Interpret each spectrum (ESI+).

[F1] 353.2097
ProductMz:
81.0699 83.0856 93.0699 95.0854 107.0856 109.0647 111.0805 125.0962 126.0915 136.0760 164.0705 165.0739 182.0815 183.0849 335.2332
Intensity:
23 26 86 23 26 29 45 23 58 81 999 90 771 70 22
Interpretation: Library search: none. No confident formula. Small ions: 136.0760 C8H10NO+, 126.0915 C7H12NO+, 93.0699 C7H9+. Retention 3.3 min.

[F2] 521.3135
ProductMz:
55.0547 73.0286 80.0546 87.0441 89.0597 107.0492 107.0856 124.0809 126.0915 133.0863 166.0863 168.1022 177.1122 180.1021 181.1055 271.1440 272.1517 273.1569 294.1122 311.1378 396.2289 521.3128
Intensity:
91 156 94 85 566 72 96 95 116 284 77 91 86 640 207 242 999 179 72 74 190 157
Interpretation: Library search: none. No confident formula. Small ions: 168.1022 C9H14NO2+, 133.0863 C6H13O3+, 126.0915 C7H12NO+, 107.0856 C8H11+, 107.0492 C7H7O+, 89.0597 C4H9O2+, 87.0441 C4H7O2+, 73.0286 C3H5O2+, 55.0547 C4H7+. Possible markers: 133.0863 (polyethylene glycol unit), 89.0597 (polyethylene glycol unit). Retention 3.4 min.

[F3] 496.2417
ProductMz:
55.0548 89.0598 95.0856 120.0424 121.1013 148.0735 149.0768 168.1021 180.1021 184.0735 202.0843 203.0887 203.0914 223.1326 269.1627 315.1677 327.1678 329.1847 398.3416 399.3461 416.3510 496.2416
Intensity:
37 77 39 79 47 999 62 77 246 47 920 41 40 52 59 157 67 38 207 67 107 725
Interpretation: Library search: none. Candidate ion formulas, none certain: C25H35N3NaO6+, score 0.12. Small ions: 168.1021 C9H14NO2+, 89.0598 C4H9O2+. Retention 3.5 min.

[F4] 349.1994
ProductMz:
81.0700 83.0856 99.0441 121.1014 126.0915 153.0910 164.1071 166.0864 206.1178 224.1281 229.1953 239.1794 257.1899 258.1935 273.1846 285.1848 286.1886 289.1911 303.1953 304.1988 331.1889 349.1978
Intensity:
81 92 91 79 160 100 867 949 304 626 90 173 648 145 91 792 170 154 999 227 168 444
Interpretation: Tentative composition C20H29O5+. This scan alone may not settle the call. Much of the strong signal is not assigned to this ion. Retention 3.5 min.

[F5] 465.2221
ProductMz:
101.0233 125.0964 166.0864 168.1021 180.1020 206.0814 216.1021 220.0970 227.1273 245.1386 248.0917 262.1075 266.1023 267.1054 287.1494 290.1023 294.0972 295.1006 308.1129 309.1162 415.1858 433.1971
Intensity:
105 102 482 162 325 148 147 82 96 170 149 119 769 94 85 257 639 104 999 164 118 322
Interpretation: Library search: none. No confident formula. Losses from the precursor: CH4O to 433.1971. Small ions: 168.1021 C9H14NO2+, 125.0964 C8H13O+, 101.0233 C4H5O3+. Retention 3.5 min.

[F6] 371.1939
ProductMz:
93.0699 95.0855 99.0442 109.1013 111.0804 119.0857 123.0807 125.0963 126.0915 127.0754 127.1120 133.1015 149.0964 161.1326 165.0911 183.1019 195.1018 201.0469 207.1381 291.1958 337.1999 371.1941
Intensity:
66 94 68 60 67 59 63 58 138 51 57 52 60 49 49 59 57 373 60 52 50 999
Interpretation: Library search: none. No confident formula. Small ions: 161.1326 C12H17+, 149.0964 C10H13O+, 133.1015 C10H13+, 127.1120 C8H15O+, 127.0754 C7H11O2+, 126.0915 C7H12NO+, 125.0963 C8H13O+, 123.0807 C8H11O+, 119.0857 C9H11+, 111.0804 C7H11O+, 109.1013 C8H13+, 99.0442 C5H7O2+, 95.0855 C7H11+, 93.0699 C7H9+. Retention 3.5 min.

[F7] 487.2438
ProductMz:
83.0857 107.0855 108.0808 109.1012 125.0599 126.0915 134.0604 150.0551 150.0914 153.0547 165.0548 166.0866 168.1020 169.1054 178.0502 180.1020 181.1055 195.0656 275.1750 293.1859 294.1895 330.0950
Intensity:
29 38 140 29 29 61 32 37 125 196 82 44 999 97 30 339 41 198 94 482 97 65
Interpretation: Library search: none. Candidate ion formulas, none certain: C26H35N2O7+, score 0.57. Assuming C26H35N2O7+: fragment formulas: 293.1859 C16H25N2O3+, 275.1750 C16H23N2O2+, 195.0656 C10H11O4+, 180.1020 C10H14NO2+, 168.1020 C9H14NO2+, 166.0866 C9H12NO2+, 165.0548 C9H9O3+, 153.0547 C8H9O3+, 150.0914 C9H12NO+, 126.0915 C7H12NO+, 108.0808 C7H10N+. Retention 3.5 min.

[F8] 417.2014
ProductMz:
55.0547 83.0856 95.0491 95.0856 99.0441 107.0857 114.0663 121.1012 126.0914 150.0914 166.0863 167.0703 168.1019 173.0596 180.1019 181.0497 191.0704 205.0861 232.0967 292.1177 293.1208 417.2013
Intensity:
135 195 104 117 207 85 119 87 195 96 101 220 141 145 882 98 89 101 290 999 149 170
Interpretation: Tentative composition C22H29N2O6+. This scan alone may not settle the call. Retention 3.6 min.
Assigned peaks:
  55.0547: C4H7+
  83.0856: C6H11+
  95.0491: C6H7O+
  95.0856: C7H11+
  99.0441: C5H7O2+
  107.0857: C8H11+
  121.1012: C9H13+
  126.0914: C7H12NO+
  150.0914: C9H12NO+
  166.0863: C9H12NO2+
  167.0703: C9H11O3+
  168.1019: C9H14NO2+
  173.0596: C11H9O2+
  180.1019: C10H14NO2+
  181.0497: C9H9O4+
  191.0704: C11H11O3+
  205.0861: C12H13O3+
  232.0967: C13H14NO3+
  292.1177: C15H18NO5+
  417.2013: precursor

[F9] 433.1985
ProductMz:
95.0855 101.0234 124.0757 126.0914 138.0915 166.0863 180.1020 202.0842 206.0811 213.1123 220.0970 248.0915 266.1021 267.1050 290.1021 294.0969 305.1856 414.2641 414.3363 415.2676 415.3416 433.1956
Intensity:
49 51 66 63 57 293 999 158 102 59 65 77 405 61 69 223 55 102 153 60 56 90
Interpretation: Likely formula C22H28N2O7 ([M+H]+, ion C22H29N2O7+). Retention 3.6 min.
Assigned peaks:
  95.0855: C7H11+
  101.0234: C4H5O3+
  124.0757: C7H10NO+
  126.0914: C7H12NO+
  138.0915: C8H12NO+
  166.0863: C9H12NO2+
  180.1020: C10H14NO2+
  206.0811: C11H12NO3+
  213.1123: C11H17O4+
  220.0970: C12H14NO3+
  248.0915: C13H14NO4+
  266.1021: C13H16NO5+
  290.1021: C15H16NO5+
  294.0969: C14H16NO6+
  305.1856: C17H25N2O3+
  433.1956: precursor

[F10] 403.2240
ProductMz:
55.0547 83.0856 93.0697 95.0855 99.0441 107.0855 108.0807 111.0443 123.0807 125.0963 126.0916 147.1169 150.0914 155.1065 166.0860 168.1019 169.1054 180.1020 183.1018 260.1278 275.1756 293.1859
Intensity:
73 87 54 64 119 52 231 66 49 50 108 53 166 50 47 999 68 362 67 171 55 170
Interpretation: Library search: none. Candidate ion formulas, none certain: C22H31N2O5+, score 0.10. Small ions: 150.0914 C9H12NO+, 147.1169 C11H15+, 126.0916 C7H12NO+, 111.0443 C6H7O2+, 108.0807 C7H10N+, 107.0855 C8H11+, 99.0441 C5H7O2+, 95.0855 C7H11+, 93.0697 C7H9+, 83.0856 C6H11+, 55.0547 C4H7+. Retention 3.6 min.

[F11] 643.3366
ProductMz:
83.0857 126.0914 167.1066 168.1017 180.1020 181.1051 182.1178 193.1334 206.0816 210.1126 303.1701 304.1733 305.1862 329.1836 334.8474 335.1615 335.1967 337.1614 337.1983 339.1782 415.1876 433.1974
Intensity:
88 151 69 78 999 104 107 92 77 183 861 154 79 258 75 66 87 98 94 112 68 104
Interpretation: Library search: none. Candidate ion formulas, none certain: C30H51N4O9S+, score 0.21. Small ions: 126.0914 C7H12NO+, 83.0857 C6H11+. Retention 3.6 min.

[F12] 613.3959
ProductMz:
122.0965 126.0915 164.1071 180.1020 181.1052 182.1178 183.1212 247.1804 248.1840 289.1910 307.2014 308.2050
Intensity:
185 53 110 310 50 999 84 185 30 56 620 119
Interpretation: Possibly a dimer of the ion at 307.2014. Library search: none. Candidate ion formulas, none certain: C34H53N4O6+, score 0.12. Small ions: 164.1071 C10H14NO+, 126.0915 C7H12NO+, 122.0965 C8H12N+. Retention 3.7 min.

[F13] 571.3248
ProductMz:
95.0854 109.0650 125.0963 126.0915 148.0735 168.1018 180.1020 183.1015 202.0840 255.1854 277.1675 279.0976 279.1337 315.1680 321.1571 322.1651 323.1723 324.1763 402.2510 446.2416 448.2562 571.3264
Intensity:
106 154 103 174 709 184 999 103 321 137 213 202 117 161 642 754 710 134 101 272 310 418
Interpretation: Tentative composition C32H44N4NaO4+. Retention 3.7 min.
Assigned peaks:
  95.0854: C7H11+
  109.0650: C7H9O+
  125.0963: C8H13O+
  126.0915: C7H12NO+
  148.0735: C7H11NNaO+
  168.1018: C9H14NO2+
  180.1020: C10H14NO2+
  183.1015: C10H15O3+
  202.0840: C10H13NNaO2+
  255.1854: C17H23N2+
  277.1675: C17H22N2Na+
  279.0976: C14H14N3NaO2+•
  279.1337: C14H19N2O4+
  315.1680: C16H24N2NaO3+
  321.1571: C18H22N2NaO2+
  322.1651: C18H23N2NaO2+•
  402.2510: C24H33N3NaO+
  446.2416: C25H33N3NaO3+
  448.2562: C25H35N3NaO3+
  571.3264: precursor

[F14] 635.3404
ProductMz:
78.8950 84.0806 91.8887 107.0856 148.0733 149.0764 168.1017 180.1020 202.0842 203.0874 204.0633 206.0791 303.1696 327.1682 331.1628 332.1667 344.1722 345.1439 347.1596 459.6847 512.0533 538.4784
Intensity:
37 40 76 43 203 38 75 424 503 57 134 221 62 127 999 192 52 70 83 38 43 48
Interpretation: Tentative composition C33H48N4NaO7+. This scan alone may not settle the call. Retention 3.8 min.
Assigned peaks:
  84.0806: C5H10N+
  107.0856: C8H11+
  148.0733: C7H11NNaO+
  168.1017: C9H14NO2+
  180.1020: C10H14NO2+
  202.0842: C10H13NNaO2+
  204.0633: C9H11NNaO3+
  206.0791: C9H13NNaO3+
  303.1696: C17H23N2O3+
  327.1682: C17H24N2NaO3+
  331.1628: C16H24N2NaO4+
  345.1439: C18H21N2O5+
  347.1596: C18H23N2O5+

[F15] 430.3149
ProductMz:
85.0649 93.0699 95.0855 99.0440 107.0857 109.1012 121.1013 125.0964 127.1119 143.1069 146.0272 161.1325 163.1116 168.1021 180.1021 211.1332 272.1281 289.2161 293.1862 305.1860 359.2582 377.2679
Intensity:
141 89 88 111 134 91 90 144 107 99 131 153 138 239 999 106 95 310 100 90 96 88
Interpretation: Tentative composition C23H44NO6+. This scan alone may not settle the call. Retention 3.8 min.
Assigned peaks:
  85.0649: C5H9O+
  93.0699: C7H9+
  95.0855: C7H11+
  99.0440: C5H7O2+
  107.0857: C8H11+
  109.1012: C8H13+
  121.1013: C9H13+
  125.0964: C8H13O+
  127.1119: C8H15O+
  143.1069: C8H15O2+
  161.1325: C12H17+
  163.1116: C11H15O+
  168.1021: C9H14NO2+
  180.1021: C10H14NO2+
  211.1332: C12H19O3+
  359.2582: C23H35O3+ (loss of H9NO3)
  377.2679: C23H37O4+ (loss of 2 H2O + NH3)
